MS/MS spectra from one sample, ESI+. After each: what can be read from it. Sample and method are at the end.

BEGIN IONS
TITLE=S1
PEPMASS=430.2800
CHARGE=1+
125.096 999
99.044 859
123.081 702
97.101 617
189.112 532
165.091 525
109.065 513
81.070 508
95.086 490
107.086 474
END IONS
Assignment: Ion C22H40NO7+, likely [M+NH4]+ of C22H36O7; structure open. Confidence 0.89. It comes off at 2.7 min.

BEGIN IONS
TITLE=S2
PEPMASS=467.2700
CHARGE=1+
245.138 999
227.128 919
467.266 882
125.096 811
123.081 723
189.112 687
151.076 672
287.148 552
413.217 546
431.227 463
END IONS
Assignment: Unassigned. It comes off at 2.7 min.

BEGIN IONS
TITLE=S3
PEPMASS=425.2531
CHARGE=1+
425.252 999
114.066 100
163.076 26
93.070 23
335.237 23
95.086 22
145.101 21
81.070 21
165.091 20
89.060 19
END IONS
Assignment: Low-mass fragments fit 145.101 C11H13+, 95.086 C7H11+, 93.070 C7H9+, 89.060 C4H9O2+, 81.070 C6H9+. Often a marker: 89.060 (polyethylene glycol unit); isomers are possible. It comes off at 2.7 min.

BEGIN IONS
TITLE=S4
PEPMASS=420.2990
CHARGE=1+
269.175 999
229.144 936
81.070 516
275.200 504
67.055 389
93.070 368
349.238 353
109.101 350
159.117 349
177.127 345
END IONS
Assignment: Ion C21H42NO7+, likely [M+NH4]+ of C21H38O7; structure open. A better scan would help confirm this. Confidence 0.82. It comes off at 2.7 min.

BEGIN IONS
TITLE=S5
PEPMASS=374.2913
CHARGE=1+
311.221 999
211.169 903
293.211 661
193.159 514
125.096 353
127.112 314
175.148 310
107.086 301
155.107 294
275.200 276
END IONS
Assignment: Ion C20H40NO5+, likely [M+NH4]+ of C20H36O5; structure open. A better scan would help confirm this. Confidence 0.79. It comes off at 2.7 min.

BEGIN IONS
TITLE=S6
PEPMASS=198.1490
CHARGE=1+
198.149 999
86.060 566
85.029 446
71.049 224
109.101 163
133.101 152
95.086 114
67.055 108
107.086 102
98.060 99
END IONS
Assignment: Peaks explained: 109.101 C8H13+, 86.060 C4H8NO+, 85.029 C4H5O2+, 71.049 C4H7O+. Tentative composition C11H20NO2+. Confidence 0.81. It comes off at 2.7 min.

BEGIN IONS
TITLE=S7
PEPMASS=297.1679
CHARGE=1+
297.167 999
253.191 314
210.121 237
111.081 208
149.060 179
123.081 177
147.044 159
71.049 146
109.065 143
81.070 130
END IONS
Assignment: Low-mass fragments fit 81.070 C6H9+. It comes off at 2.7 min.

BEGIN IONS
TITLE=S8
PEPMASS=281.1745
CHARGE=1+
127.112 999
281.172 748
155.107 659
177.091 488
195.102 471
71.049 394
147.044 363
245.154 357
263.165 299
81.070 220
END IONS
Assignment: Ion C16H25O4+, likely [M+H]+ of C16H24O4; structure open. A better scan would help confirm this. Confidence 0.84. It comes off at 2.7 min.

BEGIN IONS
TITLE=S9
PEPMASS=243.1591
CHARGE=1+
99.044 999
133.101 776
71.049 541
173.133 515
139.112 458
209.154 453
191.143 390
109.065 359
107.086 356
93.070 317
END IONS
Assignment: Main product ions: 133.101 C10H13+, 99.044 C5H7O2+, 71.049 C4H7O+. Ion C13H23O4+, likely [M+H]+ of C13H22O4; structure open. Confidence 0.90. It comes off at 2.8 min.

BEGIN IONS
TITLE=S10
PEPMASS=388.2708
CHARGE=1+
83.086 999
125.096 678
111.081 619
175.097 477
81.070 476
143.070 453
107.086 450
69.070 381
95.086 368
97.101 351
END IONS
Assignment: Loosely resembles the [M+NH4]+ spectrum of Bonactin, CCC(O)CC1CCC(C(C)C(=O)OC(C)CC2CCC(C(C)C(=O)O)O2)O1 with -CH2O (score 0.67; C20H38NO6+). Candidate ion formulas, none certain: C20H38NO6+ 0.48. Low-mass fragments fit 107.086 C8H11+, 97.101 C7H13+, 95.086 C7H11+, 83.086 C6H11+, 81.070 C6H9+, 69.070 C5H9+. It comes off at 2.8 min.

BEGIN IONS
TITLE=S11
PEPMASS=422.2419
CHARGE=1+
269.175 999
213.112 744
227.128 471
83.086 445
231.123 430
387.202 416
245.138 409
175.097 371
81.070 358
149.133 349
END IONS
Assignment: Main product ions: 269.175 C15H25O4+, 227.128 C12H19O4+, 213.112 C11H17O4+, 83.086 C6H11+. Tentative composition C19H36NO9+. It comes off at 2.8 min.

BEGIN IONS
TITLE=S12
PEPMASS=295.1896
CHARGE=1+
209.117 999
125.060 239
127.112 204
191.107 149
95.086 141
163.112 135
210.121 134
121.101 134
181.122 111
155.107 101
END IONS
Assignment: Ion C17H27O4+, likely [M+H]+ of C17H26O4; structure open. Confidence 0.87. It comes off at 2.8 min.

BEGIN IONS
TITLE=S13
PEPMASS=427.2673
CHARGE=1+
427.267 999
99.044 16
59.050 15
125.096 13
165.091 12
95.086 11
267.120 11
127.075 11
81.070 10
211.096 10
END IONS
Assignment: Ion C21H40NaO7+, likely [M+Na]+ of C21H40O7; structure open. This ion alone may not settle the call. Confidence 0.71. It comes off at 2.8 min.

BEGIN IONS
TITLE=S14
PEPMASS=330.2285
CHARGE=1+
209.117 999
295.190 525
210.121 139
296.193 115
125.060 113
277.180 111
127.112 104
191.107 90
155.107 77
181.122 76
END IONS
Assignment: Ion C17H32NO5+, likely [M+NH4]+ of C17H28O5; structure open. Some main peaks are unassigned, so the spectrum may be mixed. It comes off at 2.8 min.

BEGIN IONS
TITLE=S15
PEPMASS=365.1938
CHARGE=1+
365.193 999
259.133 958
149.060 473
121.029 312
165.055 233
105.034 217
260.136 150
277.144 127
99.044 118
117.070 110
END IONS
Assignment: Tentative composition C20H29O6+. A better scan would help confirm this. Confidence 0.79. It comes off at 2.8 min.

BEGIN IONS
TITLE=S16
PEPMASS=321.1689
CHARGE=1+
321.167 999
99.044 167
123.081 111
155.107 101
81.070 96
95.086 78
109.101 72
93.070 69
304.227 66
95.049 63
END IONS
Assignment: Low-mass fragments fit 109.101 C8H13+, 95.086 C7H11+, 93.070 C7H9+, 81.070 C6H9+. It comes off at 2.8 min.

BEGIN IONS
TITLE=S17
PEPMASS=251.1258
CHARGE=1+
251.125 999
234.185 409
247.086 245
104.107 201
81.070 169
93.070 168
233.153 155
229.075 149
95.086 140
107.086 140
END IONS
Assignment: Low-mass fragments fit 107.086 C8H11+, 104.107 C5H14NO+, 95.086 C7H11+, 93.070 C7H9+, 81.070 C6H9+. Often a marker: 104.107 (choline); isomers are possible. It comes off at 2.8 min.

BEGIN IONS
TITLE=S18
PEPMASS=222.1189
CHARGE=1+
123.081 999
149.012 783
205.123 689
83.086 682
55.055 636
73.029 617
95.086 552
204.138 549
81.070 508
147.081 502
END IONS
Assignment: Not annotated. It comes off at 2.8 min.

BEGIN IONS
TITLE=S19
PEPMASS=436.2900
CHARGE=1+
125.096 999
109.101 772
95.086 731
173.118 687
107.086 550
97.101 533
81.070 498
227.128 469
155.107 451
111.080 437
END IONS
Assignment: Ion C21H42NO8+, likely [M+NH4]+ of C21H38O8; structure open. A better scan would help confirm this. Confidence 0.74. It comes off at 2.8 min.

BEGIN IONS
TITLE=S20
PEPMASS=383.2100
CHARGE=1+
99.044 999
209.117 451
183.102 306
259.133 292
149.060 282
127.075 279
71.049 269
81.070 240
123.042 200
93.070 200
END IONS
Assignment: Low-mass fragments fit 93.070 C7H9+, 81.070 C6H9+. It comes off at 2.8 min.

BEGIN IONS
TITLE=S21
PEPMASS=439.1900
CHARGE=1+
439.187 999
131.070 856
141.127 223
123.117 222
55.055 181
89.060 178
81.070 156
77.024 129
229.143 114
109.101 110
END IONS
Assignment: Low-mass fragments fit 123.117 C9H15+, 109.101 C8H13+, 89.060 C4H9O2+, 81.070 C6H9+, 77.024 C2H5O3+, 55.055 C4H7+. Often a marker: 89.060 (polyethylene glycol unit); isomers are possible. It comes off at 2.8 min.

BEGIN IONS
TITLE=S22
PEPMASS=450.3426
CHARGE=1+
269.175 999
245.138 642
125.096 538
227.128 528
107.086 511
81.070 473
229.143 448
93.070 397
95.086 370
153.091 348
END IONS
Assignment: Candidate ion formulas, none certain: C23H48NO7+ 0.39. Low-mass fragments fit 107.086 C8H11+, 95.086 C7H11+, 93.070 C7H9+, 81.070 C6H9+. It comes off at 2.8 min.

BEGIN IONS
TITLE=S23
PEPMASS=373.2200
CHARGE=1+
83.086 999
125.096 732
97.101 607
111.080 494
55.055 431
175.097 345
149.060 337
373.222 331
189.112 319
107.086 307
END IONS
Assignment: Ion C19H33O7+, likely [M+H]+ of C19H32O7; structure open. Confidence 0.70. It comes off at 2.8 min.

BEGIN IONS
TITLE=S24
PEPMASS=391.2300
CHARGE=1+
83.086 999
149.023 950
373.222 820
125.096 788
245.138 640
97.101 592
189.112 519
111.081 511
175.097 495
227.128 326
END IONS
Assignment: Tentative composition C19H35O8+. It comes off at 2.8 min.

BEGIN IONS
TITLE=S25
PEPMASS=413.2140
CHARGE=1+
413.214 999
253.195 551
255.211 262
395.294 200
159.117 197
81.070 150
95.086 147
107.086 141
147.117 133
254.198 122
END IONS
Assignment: Ion C19H34NaO8+, likely [M+Na]+ of C19H34O8; structure open. A better scan would help confirm this. Confidence 0.76. It comes off at 2.8 min.

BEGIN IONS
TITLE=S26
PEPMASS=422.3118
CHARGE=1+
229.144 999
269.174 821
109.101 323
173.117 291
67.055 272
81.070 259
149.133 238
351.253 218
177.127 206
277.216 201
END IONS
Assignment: Likely the lipid MG 18:1;O3 (C21H40O7, [M+NH4]+). Confidence 0.73. It comes off at 2.8 min.

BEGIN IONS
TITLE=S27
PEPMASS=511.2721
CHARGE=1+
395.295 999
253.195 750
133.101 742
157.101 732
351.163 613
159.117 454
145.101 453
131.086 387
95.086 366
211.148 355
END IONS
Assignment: Main product ions: 351.163 C19H27O4S+, 253.195 C19H25+, 157.101 C12H13+, 133.101 C10H13+. Ion C27H43O7S+, likely [M+H]+ of C27H42O7S; structure open. Confidence 0.75. It comes off at 2.8 min.

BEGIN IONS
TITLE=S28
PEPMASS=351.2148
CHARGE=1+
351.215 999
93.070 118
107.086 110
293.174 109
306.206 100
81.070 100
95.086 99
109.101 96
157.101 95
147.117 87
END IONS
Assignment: Main product ions: 293.174 C17H25O4+, 107.086 C8H11+, 93.070 C7H9+, 81.070 C6H9+. Ion C20H31O5+, likely [M+H]+ of C20H30O5; structure open. Confidence 0.70. It comes off at 2.8 min.

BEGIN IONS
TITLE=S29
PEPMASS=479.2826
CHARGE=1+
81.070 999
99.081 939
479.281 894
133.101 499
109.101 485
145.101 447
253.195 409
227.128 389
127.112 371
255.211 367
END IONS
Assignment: Tentative composition C27H43O5S+. Confidence 0.56. It comes off at 2.9 min.

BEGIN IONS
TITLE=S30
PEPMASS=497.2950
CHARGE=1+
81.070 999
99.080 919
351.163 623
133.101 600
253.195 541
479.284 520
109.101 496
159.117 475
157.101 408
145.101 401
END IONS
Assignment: Candidate ion formulas, none certain: C23H45O11+ 0.86. The first would be C23H44O11 as [M+H]+. Neutral losses: H2O to 479.284. Low-mass fragments fit 159.117 C12H15+, 157.101 C12H13+, 145.101 C11H13+, 133.101 C10H13+, 109.101 C8H13+, 81.070 C6H9+. It comes off at 2.9 min.

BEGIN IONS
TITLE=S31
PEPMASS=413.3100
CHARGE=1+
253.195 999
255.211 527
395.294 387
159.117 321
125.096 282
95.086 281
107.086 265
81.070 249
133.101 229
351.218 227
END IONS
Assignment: Low-mass fragments fit 159.117 C12H15+, 133.101 C10H13+, 107.086 C8H11+, 95.086 C7H11+, 81.070 C6H9+. It comes off at 2.9 min.

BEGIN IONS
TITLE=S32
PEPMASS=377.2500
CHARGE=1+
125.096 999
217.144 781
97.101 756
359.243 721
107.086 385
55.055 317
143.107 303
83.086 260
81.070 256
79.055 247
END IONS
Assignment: Assigned ions: 359.243 C19H35O6+, 217.144 C11H21O4+, 125.096 C8H13O+, 107.086 C8H11+, 97.101 C7H13+, 55.055 C4H7+. Tentative composition C19H37O7+. It comes off at 2.9 min.

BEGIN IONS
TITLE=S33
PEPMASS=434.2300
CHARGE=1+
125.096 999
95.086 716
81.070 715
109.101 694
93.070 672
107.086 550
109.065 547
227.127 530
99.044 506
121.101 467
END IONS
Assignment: Candidate ion formulas, none certain: C20H37NO7P+ 0.24. Low-mass fragments fit 121.101 C9H13+, 109.101 C8H13+, 107.086 C8H11+, 95.086 C7H11+, 93.070 C7H9+, 81.070 C6H9+. It comes off at 2.9 min.

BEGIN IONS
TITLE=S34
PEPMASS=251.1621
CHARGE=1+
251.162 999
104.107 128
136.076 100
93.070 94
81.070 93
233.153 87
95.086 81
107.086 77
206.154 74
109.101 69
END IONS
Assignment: Low-mass fragments fit 109.101 C8H13+, 104.107 C5H14NO+, 95.086 C7H11+, 81.070 C6H9+. Often a marker: 104.107 (choline); isomers are possible. It comes off at 2.9 min.

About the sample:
Source: Homo sapiens
Acquired on: Q Exactive
Method: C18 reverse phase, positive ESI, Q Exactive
Extract: ethanol-water (9:1)
Time: day 5
Material: feces
